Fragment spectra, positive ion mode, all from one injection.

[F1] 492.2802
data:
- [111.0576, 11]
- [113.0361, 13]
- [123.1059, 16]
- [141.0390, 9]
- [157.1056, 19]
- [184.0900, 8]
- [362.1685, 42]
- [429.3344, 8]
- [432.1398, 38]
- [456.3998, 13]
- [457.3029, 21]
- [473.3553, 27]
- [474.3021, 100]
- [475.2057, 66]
The ion is C23H42NO10+. A better scan would help confirm this. Elutes at 6.1 min.

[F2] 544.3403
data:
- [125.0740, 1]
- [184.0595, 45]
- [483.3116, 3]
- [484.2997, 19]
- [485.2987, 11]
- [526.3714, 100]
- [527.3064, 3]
Ion formula probably C28H51NO7P+. A better scan would help confirm this. Some main peaks are unassigned, so the spectrum may be mixed. Elutes at 6.7 min.

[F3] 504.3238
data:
- [97.0645, 5, "C6H9O+"]
- [99.0440, 6]
- [99.0800, 2]
- [111.0801, 2]
- [113.0595, 5]
- [115.0754, 3]
- [121.1005, 2]
- [123.0807, 4]
- [125.0598, 3]
- [137.0956, 2]
- [319.1086, 6, "C17H20O4P+"]
- [375.1722, 100, "C21H28O4P+"]
- [431.2348, 71, "C25H36O4P+"]
- [487.2982, 19, "C29H44O4P+"]
Ion formula probably C29H47NO4P+. Elutes at 5.9 min.
Structure candidates for C29H43O4P [M+NH4]+, most likely first: CC(C)(C)c1cc2c(c(C(C)(C)C)c1)OP(=O)(O)Oc1c(cc(C(C)(C)C)cc1C(C)(C)C)C2: 0.47; not listed: 0.53

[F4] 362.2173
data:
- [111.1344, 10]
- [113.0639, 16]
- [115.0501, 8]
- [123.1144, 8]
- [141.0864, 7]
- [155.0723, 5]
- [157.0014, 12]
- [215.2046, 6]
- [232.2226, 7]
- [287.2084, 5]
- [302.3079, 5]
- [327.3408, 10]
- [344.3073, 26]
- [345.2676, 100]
The ion is C17H32NO7+. A better scan would help confirm this. Elutes at 6.6 min.

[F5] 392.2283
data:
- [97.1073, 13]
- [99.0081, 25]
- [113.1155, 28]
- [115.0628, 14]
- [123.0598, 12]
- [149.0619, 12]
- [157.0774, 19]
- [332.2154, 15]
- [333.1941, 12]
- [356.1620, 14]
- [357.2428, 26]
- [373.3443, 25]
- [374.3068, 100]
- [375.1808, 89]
Ion formula probably C18H34NO8+. A better scan would help confirm this. Elutes at 6.5 min.

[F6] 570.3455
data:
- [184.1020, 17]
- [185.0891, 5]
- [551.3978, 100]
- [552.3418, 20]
Ion formula probably C30H51NO7P+. The selected precursor is its M+2 isotope peak. Elutes at 6.6 min.

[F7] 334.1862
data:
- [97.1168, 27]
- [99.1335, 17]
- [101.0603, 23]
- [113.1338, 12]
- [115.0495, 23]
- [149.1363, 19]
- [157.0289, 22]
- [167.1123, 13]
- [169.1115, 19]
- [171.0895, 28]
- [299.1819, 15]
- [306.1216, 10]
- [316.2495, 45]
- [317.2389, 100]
The ion is C15H28NO7+. A better scan would help confirm this. Elutes at 6.3 min.

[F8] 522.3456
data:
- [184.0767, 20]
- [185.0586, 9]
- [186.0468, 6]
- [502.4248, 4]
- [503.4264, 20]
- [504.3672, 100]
Ion formula probably C26H51NO7P+. The selected precursor is its M+2 isotope peak. Elutes at 6.9 min.

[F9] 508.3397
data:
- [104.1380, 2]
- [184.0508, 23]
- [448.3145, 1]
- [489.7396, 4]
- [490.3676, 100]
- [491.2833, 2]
Ion formula probably C25H51NO7P+. A better scan would help confirm this. Some main peaks are unassigned, so the spectrum may be mixed. Elutes at 7.2 min.

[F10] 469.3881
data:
- [95.0853, 11, "C7H11+"]
- [97.1009, 10, "C7H13+"]
- [104.1069, 37]
- [109.1009, 11, "C8H13+"]
- [123.0418, 23]
- [123.1169, 12, "C9H15+"]
- [133.0860, 12]
- [209.0788, 11]
- [246.1587, 27]
- [291.2322, 29]
- [329.1719, 21]
- [397.3481, 15, "C28H45O+"]
- [415.3576, 100, "C28H47O2+"]
- [433.3683, 26, "C28H49O3+"]
Ion formula probably C28H53O5+. Elutes at 7.5 min.

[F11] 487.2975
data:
- [319.1097, 18, "C17H20O4P+"]
- [375.1724, 100, "C21H28O4P+"]
- [431.2354, 15, "C25H36O4P+"]
[M+H]+ of C29H43O4P; best candidate, uncertain: CC(C)(C)c1cc2c(c(C(C)(C)C)c1)OP(=O)(O)Oc1c(cc(C(C)(C)C)cc1C(C)(C)C)C2. Likely class: Organic phosphoric acids and derivatives. Elutes at 6.1 min.
Structure candidates for C29H43O4P [M+H]+, most likely first: CC(C)(C)c1cc2c(c(C(C)(C)C)c1)OP(=O)(O)Oc1c(cc(C(C)(C)C)cc1C(C)(C)C)C2: 0.53; CC(C)(C)c1ccc2c(C(C)(C)C)c1Cc1c(C(C)(C)C)ccc(c1C(C)(C)C)OP(=O)(O)O2: 0.04; COP1(=O)Oc2c(cc(C(C)(C)C)cc2C(C)(C)C)-c2cc(C(C)(C)C)cc(C(C)(C)C)c2O1: 0.04; CC(C)(C)c1cc2c(c(C(C)(C)C)c1)Cc1c(cc(C(C)(C)C)cc1C(C)(C)C)OP(=O)(O)O2: 0.04; not listed: 0.35

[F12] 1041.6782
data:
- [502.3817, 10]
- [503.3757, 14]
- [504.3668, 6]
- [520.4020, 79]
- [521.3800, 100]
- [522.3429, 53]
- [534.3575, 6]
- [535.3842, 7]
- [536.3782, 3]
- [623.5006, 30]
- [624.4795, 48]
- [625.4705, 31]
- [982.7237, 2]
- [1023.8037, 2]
Ion formula probably C52H101N2O14P2+. The selected precursor is its M+2 isotope peak. Elutes at 6.9 min.

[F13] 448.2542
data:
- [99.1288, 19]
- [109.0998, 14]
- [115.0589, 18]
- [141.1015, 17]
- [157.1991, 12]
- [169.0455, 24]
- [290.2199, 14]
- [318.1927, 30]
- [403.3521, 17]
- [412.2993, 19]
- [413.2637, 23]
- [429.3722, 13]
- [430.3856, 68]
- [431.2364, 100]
Unassigned. Elutes at 6.3 min.

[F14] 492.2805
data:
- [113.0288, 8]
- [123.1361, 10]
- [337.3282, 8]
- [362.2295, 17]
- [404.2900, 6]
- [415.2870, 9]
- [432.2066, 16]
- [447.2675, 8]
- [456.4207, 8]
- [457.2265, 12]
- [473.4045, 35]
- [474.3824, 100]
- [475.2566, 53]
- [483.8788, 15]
The ion is C23H42NO10+. A better scan would help confirm this. Elutes at 7.1 min.

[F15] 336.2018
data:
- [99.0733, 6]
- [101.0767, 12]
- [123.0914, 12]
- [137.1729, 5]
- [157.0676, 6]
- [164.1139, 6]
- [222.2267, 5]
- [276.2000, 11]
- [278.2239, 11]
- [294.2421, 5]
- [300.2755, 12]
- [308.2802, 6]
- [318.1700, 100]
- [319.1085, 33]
Ion formula probably C15H30NO7+. Another ion of the same compound would help confirm this. Elutes at 5.8 min.

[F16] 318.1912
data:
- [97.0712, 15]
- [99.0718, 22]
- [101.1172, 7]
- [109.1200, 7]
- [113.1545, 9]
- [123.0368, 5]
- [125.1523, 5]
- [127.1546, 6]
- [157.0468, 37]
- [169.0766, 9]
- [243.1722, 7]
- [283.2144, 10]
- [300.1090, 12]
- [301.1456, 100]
The ion is C15H28NO6+. A better scan would help confirm this. Some main peaks are unassigned, so the spectrum may be mixed. Elutes at 7.2 min.

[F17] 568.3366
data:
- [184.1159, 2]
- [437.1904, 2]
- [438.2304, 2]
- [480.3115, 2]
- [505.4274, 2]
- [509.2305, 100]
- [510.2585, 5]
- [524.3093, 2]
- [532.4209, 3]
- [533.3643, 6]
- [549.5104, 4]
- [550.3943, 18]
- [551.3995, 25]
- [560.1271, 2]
The ion is C28H52NNaO7P+. A better scan would help confirm this. Some main peaks are unassigned, so the spectrum may be mixed. Elutes at 7.4 min.

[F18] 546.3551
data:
- [124.9592, 2]
- [184.0387, 100, "C11H6NO2+"]
- [469.2086, 1]
- [485.2826, 1]
- [511.3101, 2]
- [528.3417, 92]
- [529.3276, 17, "C28H50O7P+"]
Ion formula probably C28H53NO7P+. Likely class: Glycerophospholipids. A better scan would help confirm this. Elutes at 7.1 min.

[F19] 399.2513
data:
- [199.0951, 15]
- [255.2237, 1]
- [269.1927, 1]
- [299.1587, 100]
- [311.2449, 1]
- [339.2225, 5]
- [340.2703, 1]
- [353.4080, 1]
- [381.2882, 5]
Ion formula probably C18H40O7P+. Some main peaks are unassigned, so the spectrum may be mixed. Elutes at 6.3 min.

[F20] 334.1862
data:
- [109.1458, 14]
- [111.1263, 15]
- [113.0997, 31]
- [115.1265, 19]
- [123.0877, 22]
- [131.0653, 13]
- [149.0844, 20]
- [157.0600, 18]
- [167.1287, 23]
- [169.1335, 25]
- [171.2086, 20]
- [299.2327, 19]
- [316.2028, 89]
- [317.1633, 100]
The ion is C15H28NO7+. A better scan would help confirm this. Elutes at 6.0 min.

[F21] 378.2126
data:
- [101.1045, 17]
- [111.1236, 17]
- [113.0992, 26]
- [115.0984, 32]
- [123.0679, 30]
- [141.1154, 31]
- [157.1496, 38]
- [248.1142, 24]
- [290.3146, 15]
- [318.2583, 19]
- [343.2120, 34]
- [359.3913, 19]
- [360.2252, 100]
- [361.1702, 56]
Ion formula probably C17H32NO8+. A better scan would help confirm this. Elutes at 7.2 min.

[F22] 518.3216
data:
- [104.1070, 2]
- [146.9821, 100, "C2H5NaO4P+"]
- [184.0740, 1]
- [239.2373, 1]
- [257.2485, 2]
- [313.2745, 71, "C19H37O3+"]
- [335.2563, 4]
- [459.2493, 95, "C21H41NaO7P+"]
- [518.3226, 20, "C24H50NNaO7P+ (precursor)"]
Tentatively the lipid LPC 16:0 (C24H50NO7P, [M+Na]+). Elutes at 7.3 min.

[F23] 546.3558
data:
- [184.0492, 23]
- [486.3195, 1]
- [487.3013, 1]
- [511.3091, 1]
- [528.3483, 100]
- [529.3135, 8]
The ion is C28H53NO7P+. A better scan would help confirm this. Elutes at 7.4 min.

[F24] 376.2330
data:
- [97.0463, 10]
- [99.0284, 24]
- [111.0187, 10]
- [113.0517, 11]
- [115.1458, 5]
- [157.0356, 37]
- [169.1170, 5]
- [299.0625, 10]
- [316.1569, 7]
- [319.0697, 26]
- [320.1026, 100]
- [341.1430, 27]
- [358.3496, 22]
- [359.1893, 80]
Ion formula probably C18H34NO7+. A better scan would help confirm this. Some main peaks are unassigned, so the spectrum may be mixed. Elutes at 5.9 min.

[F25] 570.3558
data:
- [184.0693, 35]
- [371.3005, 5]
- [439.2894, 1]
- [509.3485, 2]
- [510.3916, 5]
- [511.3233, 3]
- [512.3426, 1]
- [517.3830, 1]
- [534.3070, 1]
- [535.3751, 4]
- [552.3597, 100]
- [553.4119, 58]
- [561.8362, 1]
Ion formula probably C30H53NO7P+. Some main peaks are unassigned, so the spectrum may be mixed. Elutes at 7.1 min.

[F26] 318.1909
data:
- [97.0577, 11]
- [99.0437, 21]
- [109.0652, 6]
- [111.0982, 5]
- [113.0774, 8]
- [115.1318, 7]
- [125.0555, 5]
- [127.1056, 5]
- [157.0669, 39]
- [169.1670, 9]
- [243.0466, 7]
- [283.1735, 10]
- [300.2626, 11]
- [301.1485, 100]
The ion is C15H28NO6+. A better scan would help confirm this. Some main peaks are unassigned, so the spectrum may be mixed. Elutes at 6.8 min.

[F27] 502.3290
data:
- [95.0855, 1, "C7H11+"]
- [109.1013, 1]
- [125.0001, 5, "C2H6O4P+"]
- [163.0158, 8, "C5H8O4P+"]
- [166.0631, 1]
- [181.0264, 3, "C5H10O5P+"]
- [184.0738, 2, "C5H15NO4P+"]
- [263.2377, 1, "C18H31O+"]
- [307.2639, 1]
- [361.2747, 1]
- [443.2569, 20, "C23H40O6P+"]
- [444.2603, 4]
- [502.3300, 100, "C26H49NO6P+ (precursor)"]
Probably LPC O-18:4, C26H48NO6P, as [M+H]+. Elutes at 6.9 min.

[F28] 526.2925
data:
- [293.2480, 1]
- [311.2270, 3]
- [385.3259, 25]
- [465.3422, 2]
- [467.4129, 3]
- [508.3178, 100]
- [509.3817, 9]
Ion formula probably C30H36N7O2+. A better scan would help confirm this. Some main peaks are unassigned, so the spectrum may be mixed. Elutes at 6.9 min.

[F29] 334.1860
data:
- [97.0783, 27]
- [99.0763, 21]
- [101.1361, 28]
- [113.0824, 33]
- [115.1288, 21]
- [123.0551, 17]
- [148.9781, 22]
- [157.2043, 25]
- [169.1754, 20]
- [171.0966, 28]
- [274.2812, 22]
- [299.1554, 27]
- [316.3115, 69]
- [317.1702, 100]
The ion is C15H28NO7+. A better scan would help confirm this. Elutes at 7.1 min.

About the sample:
Organism or sample type: Homo sapiens
Mass spectrometer: LTQ Velos ETD
Clinical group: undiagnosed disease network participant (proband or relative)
Method: LC-MS/MS lipidomics positive mode
Material: blood plasma
Data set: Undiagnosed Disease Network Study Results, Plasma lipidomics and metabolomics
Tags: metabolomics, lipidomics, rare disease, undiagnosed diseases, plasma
